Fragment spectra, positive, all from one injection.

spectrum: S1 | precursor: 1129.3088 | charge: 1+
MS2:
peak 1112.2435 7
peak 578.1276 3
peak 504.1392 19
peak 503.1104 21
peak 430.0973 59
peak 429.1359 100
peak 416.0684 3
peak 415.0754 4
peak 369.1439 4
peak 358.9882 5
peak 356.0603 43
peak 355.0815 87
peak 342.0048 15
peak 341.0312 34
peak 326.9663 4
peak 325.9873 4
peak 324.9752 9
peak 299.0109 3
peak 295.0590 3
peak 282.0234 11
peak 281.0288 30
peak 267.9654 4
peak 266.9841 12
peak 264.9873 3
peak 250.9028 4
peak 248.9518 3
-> Likely siloxane background ion. This scan alone may not settle the call. (p = 0.93). Elutes at 4139 s.

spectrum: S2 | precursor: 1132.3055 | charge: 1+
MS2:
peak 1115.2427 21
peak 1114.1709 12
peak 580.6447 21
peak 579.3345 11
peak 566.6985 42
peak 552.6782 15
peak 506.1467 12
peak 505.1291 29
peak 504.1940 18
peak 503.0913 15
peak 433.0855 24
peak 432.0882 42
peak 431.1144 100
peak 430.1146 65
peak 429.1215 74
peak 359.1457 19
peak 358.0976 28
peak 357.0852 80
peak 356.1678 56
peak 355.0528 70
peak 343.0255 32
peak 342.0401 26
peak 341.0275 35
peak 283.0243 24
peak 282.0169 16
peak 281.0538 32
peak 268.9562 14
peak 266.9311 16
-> Likely siloxane background ion. This scan alone may not settle the call. (p = 0.93). Elutes at 4143 s.

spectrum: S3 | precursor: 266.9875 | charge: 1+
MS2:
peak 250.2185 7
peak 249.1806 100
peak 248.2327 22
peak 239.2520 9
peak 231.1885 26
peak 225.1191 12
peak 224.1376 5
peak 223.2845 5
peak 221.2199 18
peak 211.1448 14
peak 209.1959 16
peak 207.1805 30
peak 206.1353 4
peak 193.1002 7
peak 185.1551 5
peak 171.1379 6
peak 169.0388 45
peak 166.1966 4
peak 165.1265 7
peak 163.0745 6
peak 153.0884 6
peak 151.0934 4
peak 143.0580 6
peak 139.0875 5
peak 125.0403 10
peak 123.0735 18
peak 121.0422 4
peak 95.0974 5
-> Likely inorganic or metal-containing ion. This scan alone may not settle the call. (p = 0.78). Elutes at 4148 s.

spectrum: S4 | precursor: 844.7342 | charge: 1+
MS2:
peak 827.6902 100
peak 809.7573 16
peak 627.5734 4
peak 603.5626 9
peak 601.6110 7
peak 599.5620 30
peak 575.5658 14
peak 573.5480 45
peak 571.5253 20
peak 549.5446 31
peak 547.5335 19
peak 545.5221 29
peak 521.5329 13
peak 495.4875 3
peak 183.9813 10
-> Best ion formula, uncertain: C53H98NO6+. Elutes at 4156 s.

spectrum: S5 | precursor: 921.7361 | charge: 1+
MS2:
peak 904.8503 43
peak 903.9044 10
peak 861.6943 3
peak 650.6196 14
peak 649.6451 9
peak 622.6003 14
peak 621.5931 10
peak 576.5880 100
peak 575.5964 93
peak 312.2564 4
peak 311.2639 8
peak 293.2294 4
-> Best ion formula, uncertain: C54H102N2O7P+. Another ion of the same compound would help confirm this. Elutes at 4165 s.

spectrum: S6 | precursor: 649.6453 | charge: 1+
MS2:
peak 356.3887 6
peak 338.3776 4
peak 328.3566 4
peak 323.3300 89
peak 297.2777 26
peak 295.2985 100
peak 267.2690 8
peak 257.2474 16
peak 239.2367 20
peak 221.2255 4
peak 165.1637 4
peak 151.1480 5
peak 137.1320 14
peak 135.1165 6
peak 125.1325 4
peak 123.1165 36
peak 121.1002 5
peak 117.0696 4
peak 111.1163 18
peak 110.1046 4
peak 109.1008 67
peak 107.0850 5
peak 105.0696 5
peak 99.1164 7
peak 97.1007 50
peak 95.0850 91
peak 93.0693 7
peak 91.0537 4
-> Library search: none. Tentative formulas, best first: C43H85O3+ (score 0.85, explains 94%). Top candidate: [M+H]+ of C43H84O3. Assuming C43H85O3+: peaks explained: 323.3300 C22H43O+, 297.2777 C19H37O2+, 295.2985 C20H39O+, 257.2474 C16H33O2+, 239.2367 C16H31O+, 221.2255 C16H29+, 151.1480 C11H19+, 137.1320 C10H17+, 135.1165 C10H15+, 125.1325 C9H17+, 123.1165 C9H15+, 121.1002 C9H13+, 117.0696 C9H9+, 111.1163 C8H15+, 109.1008 C8H13+, 107.0850 C8H11+, 105.0696 C8H9+, 99.1164 C7H15+, 97.1007 C7H13+, 95.0850 C7H11+, 93.0693 C7H9+, 91.0537 C7H7+. Elutes at 4166 s.

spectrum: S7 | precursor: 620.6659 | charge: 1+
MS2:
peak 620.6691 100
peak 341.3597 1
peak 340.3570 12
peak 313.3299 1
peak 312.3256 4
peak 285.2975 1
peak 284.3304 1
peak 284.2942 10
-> Best ion formula, uncertain: C42H86NO+. (p = 0.67). Elutes at 4170 s.
Possible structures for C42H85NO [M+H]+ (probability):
  N-icosyldocosanamide, CCCCCCCCCCCCCCCCCCCCCC(=O)NCCCCCCCCCCCCCCCCCCCC: 0.30
  N-docosylicosanamide, CCCCCCCCCCCCCCCCCCCCCCNC(=O)CCCCCCCCCCCCCCCCCCC: 0.12
  N-tetracosyloctadecanamide, CCCCCCCCCCCCCCCCCCCCCCCCNC(=O)CCCCCCCCCCCCCCCCC: 0.06
  none of these: 0.52
Fragment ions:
  284.2942 = C18H38NO+
  284.3304 = C19H42N+
  312.3256 = C20H42NO+
  340.3570 = C22H46NO+
  620.6691 = precursor

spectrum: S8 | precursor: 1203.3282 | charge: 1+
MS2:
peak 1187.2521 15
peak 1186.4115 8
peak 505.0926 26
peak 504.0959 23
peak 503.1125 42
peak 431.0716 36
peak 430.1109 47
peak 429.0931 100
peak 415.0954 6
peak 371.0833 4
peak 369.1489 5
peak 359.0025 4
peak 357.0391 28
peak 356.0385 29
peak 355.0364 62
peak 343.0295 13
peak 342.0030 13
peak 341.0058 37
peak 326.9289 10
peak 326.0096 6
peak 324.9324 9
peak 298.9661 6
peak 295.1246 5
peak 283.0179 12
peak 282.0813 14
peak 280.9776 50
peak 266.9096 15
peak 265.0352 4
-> Likely siloxane background ion. This scan alone may not settle the call. (p = 0.93). Elutes at 4176 s.

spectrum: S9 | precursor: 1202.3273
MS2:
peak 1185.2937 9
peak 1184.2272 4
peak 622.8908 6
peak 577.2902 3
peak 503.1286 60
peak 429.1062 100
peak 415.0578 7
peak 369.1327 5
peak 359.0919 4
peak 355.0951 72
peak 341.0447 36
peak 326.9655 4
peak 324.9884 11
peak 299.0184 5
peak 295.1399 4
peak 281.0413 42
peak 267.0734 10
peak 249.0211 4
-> Likely siloxane background ion. This scan alone may not settle the call. (p = 0.93). Elutes at 4177 s.

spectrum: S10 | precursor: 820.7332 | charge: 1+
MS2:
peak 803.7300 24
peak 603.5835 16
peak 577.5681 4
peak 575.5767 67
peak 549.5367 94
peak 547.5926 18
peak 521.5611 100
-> Ion formula C51H98NO6+; adduct and structure open. This scan alone may not settle the call. Elutes at 4179 s.

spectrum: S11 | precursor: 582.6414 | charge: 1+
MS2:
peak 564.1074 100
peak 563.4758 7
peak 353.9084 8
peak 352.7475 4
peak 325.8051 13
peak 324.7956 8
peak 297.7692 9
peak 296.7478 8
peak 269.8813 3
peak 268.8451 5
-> Likely inorganic or metal-containing ion. (p = 0.65). Elutes at 4180 s.

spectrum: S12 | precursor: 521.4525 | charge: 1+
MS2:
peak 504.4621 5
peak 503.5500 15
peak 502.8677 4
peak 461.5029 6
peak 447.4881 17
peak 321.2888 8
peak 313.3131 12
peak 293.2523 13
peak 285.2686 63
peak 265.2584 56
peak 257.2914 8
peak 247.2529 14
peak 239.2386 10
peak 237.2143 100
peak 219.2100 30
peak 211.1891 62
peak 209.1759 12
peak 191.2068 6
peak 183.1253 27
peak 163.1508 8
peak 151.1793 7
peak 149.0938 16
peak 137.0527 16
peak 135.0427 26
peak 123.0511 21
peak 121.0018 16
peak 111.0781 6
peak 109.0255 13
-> Ion formula C33H61O4+; adduct and structure open. This scan alone may not settle the call. Elutes at 4184 s.

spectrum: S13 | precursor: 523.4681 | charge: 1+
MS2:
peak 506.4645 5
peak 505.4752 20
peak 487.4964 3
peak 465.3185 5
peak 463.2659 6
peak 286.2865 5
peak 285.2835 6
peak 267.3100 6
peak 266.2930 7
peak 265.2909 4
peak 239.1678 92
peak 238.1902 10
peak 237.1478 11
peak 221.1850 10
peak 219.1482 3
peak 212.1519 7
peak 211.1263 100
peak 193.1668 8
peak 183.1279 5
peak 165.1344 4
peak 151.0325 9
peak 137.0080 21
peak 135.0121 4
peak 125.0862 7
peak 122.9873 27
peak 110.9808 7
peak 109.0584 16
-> Ion formula C33H63O4+; adduct and structure open. This scan alone may not settle the call. Elutes at 4185 s.

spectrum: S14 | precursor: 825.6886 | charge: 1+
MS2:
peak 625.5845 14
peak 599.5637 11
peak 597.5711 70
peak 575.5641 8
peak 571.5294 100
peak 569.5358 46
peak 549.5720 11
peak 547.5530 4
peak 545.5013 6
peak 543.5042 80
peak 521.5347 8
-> Ion formula C51H94NaO6+; adduct and structure open. This scan alone may not settle the call. Elutes at 4186 s.

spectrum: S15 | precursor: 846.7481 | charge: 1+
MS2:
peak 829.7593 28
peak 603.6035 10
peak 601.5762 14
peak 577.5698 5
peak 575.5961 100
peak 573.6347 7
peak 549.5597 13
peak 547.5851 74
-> Best ion formula, uncertain: C53H100NO6+. (p = 0.61). Elutes at 4187 s.
Fragment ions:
  549.5597 = C37H73O2+
  601.5762 = C37H77O5+
  603.6035 = C41H79O2+

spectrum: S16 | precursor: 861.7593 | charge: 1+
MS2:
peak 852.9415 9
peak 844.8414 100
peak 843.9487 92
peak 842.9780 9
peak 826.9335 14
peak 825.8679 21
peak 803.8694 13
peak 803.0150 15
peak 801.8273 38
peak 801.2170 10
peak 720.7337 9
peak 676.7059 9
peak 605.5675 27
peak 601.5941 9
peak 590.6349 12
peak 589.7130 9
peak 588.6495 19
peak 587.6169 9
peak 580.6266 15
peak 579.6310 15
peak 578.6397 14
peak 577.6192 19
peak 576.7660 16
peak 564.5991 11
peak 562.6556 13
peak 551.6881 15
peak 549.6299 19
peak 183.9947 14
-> Best ion formula, uncertain: C53H101N2O6+. Another ion of the same compound would help confirm this. Elutes at 4191 s.

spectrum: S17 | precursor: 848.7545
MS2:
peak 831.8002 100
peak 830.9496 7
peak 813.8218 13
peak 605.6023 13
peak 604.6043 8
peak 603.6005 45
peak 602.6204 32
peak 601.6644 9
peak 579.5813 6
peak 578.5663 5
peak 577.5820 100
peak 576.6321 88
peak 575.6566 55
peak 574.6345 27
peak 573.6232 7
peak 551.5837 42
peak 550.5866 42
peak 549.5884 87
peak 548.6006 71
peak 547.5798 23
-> Best ion formula, uncertain: C53H100NO6+. What was isolated is the M+2 isotope of that ion. Elutes at 4193 s.

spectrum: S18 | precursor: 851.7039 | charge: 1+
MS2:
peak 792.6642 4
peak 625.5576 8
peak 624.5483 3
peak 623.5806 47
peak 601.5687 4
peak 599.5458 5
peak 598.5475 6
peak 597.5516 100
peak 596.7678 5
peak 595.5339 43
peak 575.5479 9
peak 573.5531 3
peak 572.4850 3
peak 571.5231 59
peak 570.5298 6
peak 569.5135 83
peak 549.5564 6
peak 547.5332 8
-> Best ion formula, uncertain: C53H96NaO6+. This scan alone may not settle the call. Elutes at 4195 s.

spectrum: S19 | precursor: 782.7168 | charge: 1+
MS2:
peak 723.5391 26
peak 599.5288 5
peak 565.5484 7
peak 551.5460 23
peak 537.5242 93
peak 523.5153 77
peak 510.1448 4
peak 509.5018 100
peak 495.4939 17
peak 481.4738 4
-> Best ion formula, uncertain: C48H96NO6+. Elutes at 4198 s.

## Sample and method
Organism: Homo sapiens
Mass spectrometer: LTQ Orbitrap Velos
Preparation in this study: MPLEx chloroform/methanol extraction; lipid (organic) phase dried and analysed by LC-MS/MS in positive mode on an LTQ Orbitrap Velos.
Sample: time: 0 hours; treatment: MERS-CoV delta16 mutant infection; method: lipidomics, positive mode; material: Calu-3 2B4 cells
Dataset: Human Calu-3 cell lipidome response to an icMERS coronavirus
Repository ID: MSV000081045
